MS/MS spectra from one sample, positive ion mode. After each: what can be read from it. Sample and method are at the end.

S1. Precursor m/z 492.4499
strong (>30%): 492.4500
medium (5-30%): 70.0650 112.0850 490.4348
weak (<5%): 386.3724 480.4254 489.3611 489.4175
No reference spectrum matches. Ranked ion formulas (unconfirmed): C30H58N3O2+ 0.19. Fragments with one fitting formula: 70.0650 C4H8N+. Often a marker: 70.0650 (proline immonium); isomers are possible. Elutes at 11.8 min.

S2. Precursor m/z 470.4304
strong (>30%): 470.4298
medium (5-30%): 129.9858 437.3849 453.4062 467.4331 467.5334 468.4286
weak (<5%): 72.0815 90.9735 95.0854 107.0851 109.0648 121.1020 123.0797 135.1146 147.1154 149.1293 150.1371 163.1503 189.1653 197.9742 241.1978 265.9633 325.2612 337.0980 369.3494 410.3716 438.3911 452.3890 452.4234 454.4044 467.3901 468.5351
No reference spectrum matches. Formula: undetermined. Losses from the precursor: NH3 to 453.4062. Fragments with one fitting formula: 121.1020 C9H13+, 72.0815 C4H10N+. Elutes at 11.8 min.

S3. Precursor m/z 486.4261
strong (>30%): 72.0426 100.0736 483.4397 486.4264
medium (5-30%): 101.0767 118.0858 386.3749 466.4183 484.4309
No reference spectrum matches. Formula: undetermined. Fragments with one fitting formula: 118.0858 C5H12NO2+, 72.0426 C3H6NO+. Elutes at 11.8 min.

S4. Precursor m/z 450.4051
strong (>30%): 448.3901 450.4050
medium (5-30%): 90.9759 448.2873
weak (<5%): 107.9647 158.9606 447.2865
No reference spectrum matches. Ranked ion formulas (unconfirmed): C32H52N+ 0.09. Elutes at 11.9 min.

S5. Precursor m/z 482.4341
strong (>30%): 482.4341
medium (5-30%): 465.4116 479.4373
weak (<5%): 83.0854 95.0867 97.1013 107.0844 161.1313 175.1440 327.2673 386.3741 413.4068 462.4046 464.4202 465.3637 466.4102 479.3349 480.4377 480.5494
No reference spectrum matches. Formula: undetermined. Losses from the precursor: H2O to 464.4202. Fragments with one fitting formula: 97.1013 C7H13+, 95.0867 C7H11+, 83.0854 C6H11+. Elutes at 12.0 min.

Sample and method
Organism: Homo sapiens
Instrument: impact
Preparation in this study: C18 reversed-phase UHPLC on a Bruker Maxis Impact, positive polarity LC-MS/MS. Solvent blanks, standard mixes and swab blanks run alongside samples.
Material: Urine
Method: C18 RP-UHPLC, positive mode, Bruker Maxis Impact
Data set: SEED - Disease-associated microbial species, for disease diagnosis and preventionof Type I diabetes
